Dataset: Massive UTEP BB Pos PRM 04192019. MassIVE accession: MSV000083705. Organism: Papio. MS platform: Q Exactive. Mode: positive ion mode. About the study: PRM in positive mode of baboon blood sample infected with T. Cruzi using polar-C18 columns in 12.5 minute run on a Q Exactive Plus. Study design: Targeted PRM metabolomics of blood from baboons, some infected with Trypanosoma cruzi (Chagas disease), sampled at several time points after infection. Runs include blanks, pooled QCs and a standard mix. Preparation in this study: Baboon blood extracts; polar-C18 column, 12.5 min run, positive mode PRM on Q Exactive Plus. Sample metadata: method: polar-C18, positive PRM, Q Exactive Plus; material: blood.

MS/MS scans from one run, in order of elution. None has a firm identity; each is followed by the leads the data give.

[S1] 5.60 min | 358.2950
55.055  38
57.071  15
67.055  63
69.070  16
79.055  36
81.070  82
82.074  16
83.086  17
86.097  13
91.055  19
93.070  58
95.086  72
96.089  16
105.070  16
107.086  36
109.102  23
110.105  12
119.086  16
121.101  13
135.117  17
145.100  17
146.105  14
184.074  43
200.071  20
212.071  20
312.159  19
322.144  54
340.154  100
Low-mass fragments fit 119.086 C9H11+, 109.102 C8H13+, 107.086 C8H11+, 105.070 C8H9+, 95.086 C7H11+, 93.070 C7H9+, 91.055 C7H7+, 86.097 C5H12N+, 83.086 C6H11+, 81.070 C6H9+, 79.055 C6H7+, 69.070 C5H9+, 67.055 C5H7+, 57.071 C4H9+, 55.055 C4H7+. Often a marker: 91.055 (benzyl or tropylium); isomers are possible.

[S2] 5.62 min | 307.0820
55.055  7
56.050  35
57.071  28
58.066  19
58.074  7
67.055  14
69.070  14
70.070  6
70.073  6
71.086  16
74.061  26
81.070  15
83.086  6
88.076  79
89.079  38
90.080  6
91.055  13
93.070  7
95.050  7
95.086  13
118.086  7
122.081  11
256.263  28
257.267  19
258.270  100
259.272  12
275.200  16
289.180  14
Tentative composition C16H11N4O3+. The call may need more than this one scan.

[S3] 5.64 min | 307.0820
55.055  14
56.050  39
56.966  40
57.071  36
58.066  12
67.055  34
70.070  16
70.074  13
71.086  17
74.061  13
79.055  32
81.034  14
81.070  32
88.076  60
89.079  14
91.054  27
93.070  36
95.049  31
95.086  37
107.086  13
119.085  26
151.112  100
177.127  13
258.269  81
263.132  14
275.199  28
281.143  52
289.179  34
Tentative composition C15H15O7+. The call may need more than this one scan.

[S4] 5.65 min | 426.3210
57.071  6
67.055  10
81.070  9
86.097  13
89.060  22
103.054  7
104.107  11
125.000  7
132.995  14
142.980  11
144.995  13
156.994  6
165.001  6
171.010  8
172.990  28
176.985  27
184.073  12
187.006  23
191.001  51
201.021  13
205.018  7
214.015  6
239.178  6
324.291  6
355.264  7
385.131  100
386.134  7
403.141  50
Ion formula C24H44NO5+; adduct and structure open. This scan alone may not settle the call. Much of the strong signal is not assigned to this ion.

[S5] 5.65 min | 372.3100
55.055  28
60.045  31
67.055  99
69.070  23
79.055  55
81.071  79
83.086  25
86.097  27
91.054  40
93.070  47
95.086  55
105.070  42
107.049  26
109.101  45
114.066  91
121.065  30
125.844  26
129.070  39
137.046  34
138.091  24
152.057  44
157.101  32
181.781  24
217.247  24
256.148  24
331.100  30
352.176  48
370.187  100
Ion formula C21H42NO4+; adduct and structure open. This scan alone may not settle the call. (p = 0.92).
Fragment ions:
55.055: C4H7+
60.045: C2H6NO+
67.055: C5H7+
69.070: C5H9+
79.055: C6H7+
81.071: C6H9+
83.086: C6H11+
86.097: C5H12N+
91.054: C7H7+
93.070: C7H9+
95.086: C7H11+
105.070: C8H9+
107.049: C7H7O+
109.101: C8H13+
121.065: C8H9O+
129.070: C10H9+
138.091: C8H12NO+
157.101: C12H13+

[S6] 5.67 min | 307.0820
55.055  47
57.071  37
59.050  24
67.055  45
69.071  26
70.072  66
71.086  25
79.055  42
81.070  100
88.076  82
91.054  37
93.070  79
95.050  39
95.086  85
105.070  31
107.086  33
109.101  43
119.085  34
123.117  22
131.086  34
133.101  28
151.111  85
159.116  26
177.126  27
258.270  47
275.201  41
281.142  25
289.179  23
Tentative composition C15H15O7+. The call may need more than this one scan. (p = 0.63).
Fragment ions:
55.055: C4H7+
57.071: C4H9+
59.050: C3H7O+
67.055: C5H7+
69.071: C5H9+
79.055: C6H7+
81.070: C6H9+
91.054: C7H7+
93.070: C7H9+
95.050: C6H7O+
95.086: C7H11+
105.070: C8H9+
107.086: C8H11+
119.085: C9H11+
131.086: C10H11+

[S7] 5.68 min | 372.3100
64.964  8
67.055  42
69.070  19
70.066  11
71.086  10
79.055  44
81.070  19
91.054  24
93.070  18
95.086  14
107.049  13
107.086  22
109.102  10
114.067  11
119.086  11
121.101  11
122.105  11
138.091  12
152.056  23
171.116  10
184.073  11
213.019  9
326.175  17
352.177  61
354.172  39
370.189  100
Ion formula C21H42NO4+; adduct and structure open. This scan alone may not settle the call. (p = 0.94).
Fragment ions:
67.055: C5H7+
69.070: C5H9+
71.086: C5H11+
79.055: C6H7+
81.070: C6H9+
91.054: C7H7+
93.070: C7H9+
95.086: C7H11+
107.049: C7H7O+
107.086: C8H11+
109.102: C8H13+
119.086: C9H11+
121.101: C9H13+
171.116: C13H15+

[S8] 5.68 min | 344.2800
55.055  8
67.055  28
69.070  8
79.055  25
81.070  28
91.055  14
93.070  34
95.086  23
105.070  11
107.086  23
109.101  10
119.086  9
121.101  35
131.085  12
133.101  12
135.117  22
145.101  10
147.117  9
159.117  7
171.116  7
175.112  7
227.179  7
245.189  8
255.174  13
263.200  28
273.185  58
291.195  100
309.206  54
Ion formula C19H38NO4+; adduct and structure open. This scan alone may not settle the call. (p = 0.95).
Fragment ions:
55.055: C4H7+
67.055: C5H7+
69.070: C5H9+
79.055: C6H7+
81.070: C6H9+
91.055: C7H7+
93.070: C7H9+
95.086: C7H11+
105.070: C8H9+
107.086: C8H11+
109.101: C8H13+
119.086: C9H11+
121.101: C9H13+
131.085: C10H11+
133.101: C10H13+
135.117: C10H15+
145.101: C11H13+
147.117: C11H15+
159.117: C12H15+
171.116: C13H15+
175.112: C12H15O+
227.179: C17H23+
245.189: C17H25O+ loss of C2H13NO3
263.200: C17H27O2+ loss of C2H11NO2

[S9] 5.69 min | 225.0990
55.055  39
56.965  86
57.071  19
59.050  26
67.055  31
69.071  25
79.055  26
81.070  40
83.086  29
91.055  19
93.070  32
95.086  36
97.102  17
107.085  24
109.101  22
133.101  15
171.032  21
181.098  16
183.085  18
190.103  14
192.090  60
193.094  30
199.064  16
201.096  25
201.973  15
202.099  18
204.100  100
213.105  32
Low-mass fragments fit 109.101 C8H13+, 95.086 C7H11+, 93.070 C7H9+, 91.055 C7H7+, 83.086 C6H11+, 81.070 C6H9+, 79.055 C6H7+, 69.071 C5H9+, 67.055 C5H7+, 59.050 C3H7O+, 57.071 C4H9+, 55.055 C4H7+. Often a marker: 91.055 (benzyl or tropylium); isomers are possible.

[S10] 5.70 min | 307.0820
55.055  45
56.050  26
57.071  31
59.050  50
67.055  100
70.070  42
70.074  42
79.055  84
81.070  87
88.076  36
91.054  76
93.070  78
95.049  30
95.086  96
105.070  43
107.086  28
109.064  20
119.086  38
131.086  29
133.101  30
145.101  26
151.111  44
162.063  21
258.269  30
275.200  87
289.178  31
Tentative composition C15H15O7+. The call may need more than this one scan. (p = 0.73).
Fragment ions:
55.055: C4H7+
57.071: C4H9+
59.050: C3H7O+
67.055: C5H7+
79.055: C6H7+
81.070: C6H9+
91.054: C7H7+
93.070: C7H9+
95.049: C6H7O+
95.086: C7H11+
105.070: C8H9+
107.086: C8H11+
109.064: C7H9O+
119.086: C9H11+
131.086: C10H11+
145.101: C11H13+

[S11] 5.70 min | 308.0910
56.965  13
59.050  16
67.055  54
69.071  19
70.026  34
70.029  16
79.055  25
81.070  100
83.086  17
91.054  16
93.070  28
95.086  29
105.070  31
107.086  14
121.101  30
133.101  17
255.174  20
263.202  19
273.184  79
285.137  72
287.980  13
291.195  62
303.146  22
Low-mass fragments fit 107.086 C8H11+, 105.070 C8H9+, 95.086 C7H11+, 93.070 C7H9+, 83.086 C6H11+, 81.070 C6H9+, 79.055 C6H7+, 70.029 C3H4NO+, 69.071 C5H9+, 67.055 C5H7+, 59.050 C3H7O+.

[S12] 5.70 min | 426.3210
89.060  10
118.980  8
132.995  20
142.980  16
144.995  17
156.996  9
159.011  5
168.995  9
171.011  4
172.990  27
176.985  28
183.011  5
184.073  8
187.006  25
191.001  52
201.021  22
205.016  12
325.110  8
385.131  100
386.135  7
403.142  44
Ion formula C24H44NO5+; adduct and structure open. This scan alone may not settle the call. Much of the strong signal is not assigned to this ion.

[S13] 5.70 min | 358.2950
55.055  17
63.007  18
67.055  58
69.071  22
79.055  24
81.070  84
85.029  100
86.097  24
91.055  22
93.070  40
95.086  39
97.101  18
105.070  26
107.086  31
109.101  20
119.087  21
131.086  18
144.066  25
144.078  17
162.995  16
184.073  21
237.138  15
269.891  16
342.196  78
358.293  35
Tentative composition C20H40NO4+. (p = 0.73).
Fragment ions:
55.055: C4H7+
63.007: CH3O3+
67.055: C5H7+
69.071: C5H9+
79.055: C6H7+
81.070: C6H9+
85.029: C4H5O2+
86.097: C5H12N+
91.055: C7H7+
93.070: C7H9+
95.086: C7H11+
97.101: C7H13+
105.070: C8H9+
107.086: C8H11+
109.101: C8H13+
119.087: C9H11+
131.086: C10H11+
144.066: C6H10NO3+
358.293: precursor

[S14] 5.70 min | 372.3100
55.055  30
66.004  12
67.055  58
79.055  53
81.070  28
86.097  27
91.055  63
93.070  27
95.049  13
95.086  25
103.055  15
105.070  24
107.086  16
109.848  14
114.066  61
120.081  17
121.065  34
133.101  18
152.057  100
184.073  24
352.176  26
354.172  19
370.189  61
Ion formula C21H42NO4+; adduct and structure open. This scan alone may not settle the call. (p = 0.93).
Fragment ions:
55.055: C4H7+
67.055: C5H7+
79.055: C6H7+
81.070: C6H9+
86.097: C5H12N+
91.055: C7H7+
93.070: C7H9+
95.049: C6H7O+
95.086: C7H11+
103.055: C8H7+
105.070: C8H9+
107.086: C8H11+
120.081: C8H10N+
121.065: C8H9O+
133.101: C10H13+

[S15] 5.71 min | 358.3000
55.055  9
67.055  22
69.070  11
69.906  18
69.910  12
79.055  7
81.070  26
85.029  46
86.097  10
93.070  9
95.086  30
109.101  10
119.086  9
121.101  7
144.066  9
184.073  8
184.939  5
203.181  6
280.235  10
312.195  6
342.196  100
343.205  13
Low-mass fragments fit 144.066 C6H10NO3+, 119.086 C9H11+, 109.101 C8H13+, 95.086 C7H11+, 93.070 C7H9+, 86.097 C5H12N+, 85.029 C4H5O2+, 81.070 C6H9+, 79.055 C6H7+, 69.070 C5H9+, 67.055 C5H7+, 55.055 C4H7+.

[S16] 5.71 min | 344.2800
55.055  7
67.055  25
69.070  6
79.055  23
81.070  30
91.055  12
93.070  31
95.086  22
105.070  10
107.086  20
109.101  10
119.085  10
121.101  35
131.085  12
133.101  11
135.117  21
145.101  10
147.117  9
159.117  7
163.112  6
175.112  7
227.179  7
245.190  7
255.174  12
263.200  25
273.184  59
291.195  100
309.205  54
Ion formula C19H38NO4+; adduct and structure open. This scan alone may not settle the call. (p = 0.92).
Fragment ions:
55.055: C4H7+
67.055: C5H7+
69.070: C5H9+
79.055: C6H7+
81.070: C6H9+
91.055: C7H7+
93.070: C7H9+
95.086: C7H11+
105.070: C8H9+
107.086: C8H11+
109.101: C8H13+
119.085: C9H11+
121.101: C9H13+
131.085: C10H11+
133.101: C10H13+
135.117: C10H15+
145.101: C11H13+
147.117: C11H15+
159.117: C12H15+
163.112: C11H15O+
175.112: C12H15O+
227.179: C17H23+
245.190: C17H25O+ loss of C2H13NO3
263.200: C17H27O2+ loss of C2H11NO2

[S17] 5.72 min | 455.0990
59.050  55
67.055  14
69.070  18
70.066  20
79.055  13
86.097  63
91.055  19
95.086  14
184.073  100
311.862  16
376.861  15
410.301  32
Low-mass fragments fit 95.086 C7H11+, 91.055 C7H7+, 86.097 C5H12N+, 79.055 C6H7+, 70.066 C4H8N+, 69.070 C5H9+, 67.055 C5H7+, 59.050 C3H7O+. Often a marker: 91.055 (benzyl or tropylium), 70.066 (proline immonium); isomers are possible.

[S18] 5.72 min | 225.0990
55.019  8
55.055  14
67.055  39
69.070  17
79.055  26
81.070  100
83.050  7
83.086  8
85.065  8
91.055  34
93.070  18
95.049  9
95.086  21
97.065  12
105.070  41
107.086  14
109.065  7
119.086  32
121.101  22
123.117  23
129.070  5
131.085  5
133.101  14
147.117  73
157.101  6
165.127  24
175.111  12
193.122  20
Low-mass fragments fit 107.086 C8H11+, 105.070 C8H9+, 95.086 C7H11+, 93.070 C7H9+, 91.055 C7H7+, 83.086 C6H11+, 81.070 C6H9+, 79.055 C6H7+, 69.070 C5H9+, 67.055 C5H7+, 55.055 C4H7+, 55.019 C3H3O+. Often a marker: 91.055 (benzyl or tropylium); isomers are possible.

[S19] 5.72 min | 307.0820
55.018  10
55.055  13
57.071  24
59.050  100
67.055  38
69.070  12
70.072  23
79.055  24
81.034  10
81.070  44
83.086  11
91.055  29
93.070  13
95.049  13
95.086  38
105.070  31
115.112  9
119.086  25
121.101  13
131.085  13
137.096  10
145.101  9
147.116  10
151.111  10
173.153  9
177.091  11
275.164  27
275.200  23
Low-mass fragments fit 121.101 C9H13+, 119.086 C9H11+, 105.070 C8H9+, 95.086 C7H11+, 93.070 C7H9+, 91.055 C7H7+, 83.086 C6H11+, 81.070 C6H9+, 79.055 C6H7+, 69.070 C5H9+, 67.055 C5H7+, 59.050 C3H7O+, 57.071 C4H9+, 55.055 C4H7+, 55.018 C3H3O+. Often a marker: 91.055 (benzyl or tropylium); isomers are possible. Candidate ion formulas, none certain: C15H15O7+ (score 0.42, explains 85%).
